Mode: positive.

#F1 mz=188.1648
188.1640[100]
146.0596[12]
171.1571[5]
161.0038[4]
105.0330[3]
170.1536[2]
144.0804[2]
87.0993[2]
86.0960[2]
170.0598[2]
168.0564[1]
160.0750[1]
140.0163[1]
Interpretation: Ion C10H22NO2+, likely [M+H]+ of C10H21NO2; structure open. RT 2.4 min.

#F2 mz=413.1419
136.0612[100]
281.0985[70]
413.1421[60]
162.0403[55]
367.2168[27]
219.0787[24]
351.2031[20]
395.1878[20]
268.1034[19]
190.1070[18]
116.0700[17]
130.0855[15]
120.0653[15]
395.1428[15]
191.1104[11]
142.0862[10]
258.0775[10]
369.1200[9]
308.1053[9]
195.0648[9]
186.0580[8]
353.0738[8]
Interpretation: Tentatively N6-Threonylcarbamoyladenosine, CC(O)C(NC(=O)Nc1ncnc2c1ncn2C1OC(CO)C(O)C1O)C(=O)O or a related isomer (C15H20N6O8, [M+H]+). Likely class: Purine nucleosides. (p = 0.65). RT 2.5 min.
Peaks:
  116.0700: C5H10NO2+
  120.0653: C4H10NO3+
  130.0855: C6H12NO2+
  136.0612: C5H6N5+
  142.0862: C7H12NO2+
  162.0403: C6H4N5O+
  190.1070: C8H16NO4+
  195.0648: C10H11O4+
  219.0787: C14H9N3+•
  268.1034: C10H14N5O4+
  281.0985: C10H13N6O4+
  413.1421: C15H21N6O8+ (precursor)
Ranked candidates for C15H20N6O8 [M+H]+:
  N6-Threonylcarbamoyladenosine, CC(O)C(NC(=O)Nc1ncnc2c1ncn2C1OC(CO)C(O)C1O)C(=O)O, p=0.43
  CC(O)C(NC(=O)Nc1ncnc2c1ncn2C1(O)COC(CO)C1O)C(=O)O, p=0.11
  CC(O)C(NC(=O)Nc1ncnc2c1ncn2C1(CO)OCC(O)C1O)C(=O)O, p=0.11
  CC(O)C(N)C(=O)OC(=O)Nc1ncnc2c1ncn2C1OC(CO)C(O)C1O, p=0.04
  something else, p=0.31

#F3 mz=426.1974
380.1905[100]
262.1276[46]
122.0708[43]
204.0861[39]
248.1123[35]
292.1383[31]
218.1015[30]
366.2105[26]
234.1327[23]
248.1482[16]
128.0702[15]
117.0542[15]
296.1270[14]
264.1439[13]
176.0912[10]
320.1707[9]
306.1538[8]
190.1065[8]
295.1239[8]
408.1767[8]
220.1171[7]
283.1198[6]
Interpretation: Ion C17H32NO11+, likely [M+H]+ of C17H31NO11; structure open. Likely class: Carboxylic acids and derivatives. (p = 0.84). RT 2.5 min.
Peaks:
  117.0542: C5H9O3+
  128.0702: C6H10NO2+
  176.0912: C7H14NO4+
  190.1065: C8H16NO4+
  204.0861: C8H14NO5+
  218.1015: C9H16NO5+
  220.1171: C9H18NO5+
  234.1327: C10H20NO5+
  248.1123: C10H18NO6+
  248.1482: C11H22NO5+
  262.1276: C11H20NO6+
  264.1439: C11H22NO6+
  292.1383: C12H22NO7+
  306.1538: C13H24NO7+
  380.1905: C16H30NO9+ (loss of CH2O2)

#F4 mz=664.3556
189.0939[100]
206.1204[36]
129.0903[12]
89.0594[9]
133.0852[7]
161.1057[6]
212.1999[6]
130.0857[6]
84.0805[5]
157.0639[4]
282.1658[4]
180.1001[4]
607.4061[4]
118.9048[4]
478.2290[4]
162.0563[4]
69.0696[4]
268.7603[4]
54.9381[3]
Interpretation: Low-mass fragments fit 133.0852 C6H13O3+, 130.0857 C6H12NO2+, 129.0903 C7H13O2+, 89.0594 C4H9O2+. Formula: undetermined. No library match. RT 3.9 min.

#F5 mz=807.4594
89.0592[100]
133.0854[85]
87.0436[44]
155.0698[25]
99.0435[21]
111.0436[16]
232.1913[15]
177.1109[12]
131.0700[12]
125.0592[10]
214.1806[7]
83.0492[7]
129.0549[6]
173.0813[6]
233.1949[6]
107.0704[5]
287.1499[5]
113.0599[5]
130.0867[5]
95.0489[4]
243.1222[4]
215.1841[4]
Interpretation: Low-mass fragments fit 173.0813 C9H9N4+, 155.0698 C8H11O3+, 133.0854 C6H13O3+, 131.0700 C6H11O3+, 125.0592 C7H9O2+, 111.0436 C6H7O2+, 107.0704 C4H11O3+, 99.0435 C5H7O2+, 89.0592 C4H9O2+, 87.0436 C4H7O2+, 83.0492 C5H7O+. Possible markers: 133.0854 (polyethylene glycol unit), 89.0592 (polyethylene glycol unit). Formula: undetermined. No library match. RT 4.6 min.

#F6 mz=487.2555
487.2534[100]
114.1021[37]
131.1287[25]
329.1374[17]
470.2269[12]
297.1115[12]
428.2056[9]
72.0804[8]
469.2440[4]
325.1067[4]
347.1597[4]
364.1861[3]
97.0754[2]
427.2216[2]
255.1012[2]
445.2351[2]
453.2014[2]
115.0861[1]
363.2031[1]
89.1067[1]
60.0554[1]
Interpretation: Ion C25H35N4O6+, likely [M+H]+ of C25H34N4O6; structure open. (p = 0.86). RT 5.4 min.
Peaks:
  72.0804: C4H10N+
  97.0754: C5H9N2+
  114.1021: C5H12N3+
  131.1287: C5H15N4+
  255.1012: C16H15O3+
  297.1115: C18H17O4+
  325.1067: C19H17O5+
  329.1374: C19H21O5+
  347.1597: C18H23N2O5+
  364.1861: C18H26N3O5+
  427.2216: C24H31N2O5+ (loss of CH4N2O)
  428.2056: C24H30NO6+ (loss of CH5N3)
  469.2440: C25H33N4O5+ (loss of H2O)
  470.2269: C25H32N3O6+ (loss of NH3)
  487.2534: C25H35N4O6+ (precursor)

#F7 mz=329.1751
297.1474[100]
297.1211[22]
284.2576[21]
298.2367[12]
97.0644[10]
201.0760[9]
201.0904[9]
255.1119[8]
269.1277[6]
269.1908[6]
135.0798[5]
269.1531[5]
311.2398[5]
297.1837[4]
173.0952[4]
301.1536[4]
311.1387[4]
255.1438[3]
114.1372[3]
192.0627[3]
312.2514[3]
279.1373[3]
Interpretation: Ion C20H25O4+, likely [M+H]+ of C20H24O4; structure open. (p = 0.79). RT 6.6 min.
Peaks:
  97.0644: C6H9O+
  135.0798: C9H11O+
  173.0952: C12H13O+
  201.0904: C13H13O2+
  269.1531: C18H21O2+ (loss of C2H4O2)
  297.1474: C19H21O3+ (loss of CH4O)

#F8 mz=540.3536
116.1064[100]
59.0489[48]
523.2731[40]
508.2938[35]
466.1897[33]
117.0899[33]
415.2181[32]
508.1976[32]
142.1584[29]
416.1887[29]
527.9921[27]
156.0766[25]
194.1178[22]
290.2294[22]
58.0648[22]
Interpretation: Tentative composition C29H50NO8+. (p = 0.73). RT 6.9 min.
Peaks:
  58.0648: C3H8N+
  59.0489: C3H7O+
  116.1064: C6H14NO+
  117.0899: C6H13O2+
  142.1584: C9H20N+
  194.1178: C11H16NO2+
  415.2181: C20H33NO8+•
Ranked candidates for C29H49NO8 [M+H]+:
  Erythralosamine, CCC1OC(=O)C(C)C(O)C(C)C(OC2OC(C)CC(N(C)C)C2O)C2(C)CC(C)C3(OC1(C)C=C3C)O2, p=0.34
  something else, p=0.66

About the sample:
Source given for the study: environmental samples
Mass spectrometer: LTQ Orbitrap Elite
Study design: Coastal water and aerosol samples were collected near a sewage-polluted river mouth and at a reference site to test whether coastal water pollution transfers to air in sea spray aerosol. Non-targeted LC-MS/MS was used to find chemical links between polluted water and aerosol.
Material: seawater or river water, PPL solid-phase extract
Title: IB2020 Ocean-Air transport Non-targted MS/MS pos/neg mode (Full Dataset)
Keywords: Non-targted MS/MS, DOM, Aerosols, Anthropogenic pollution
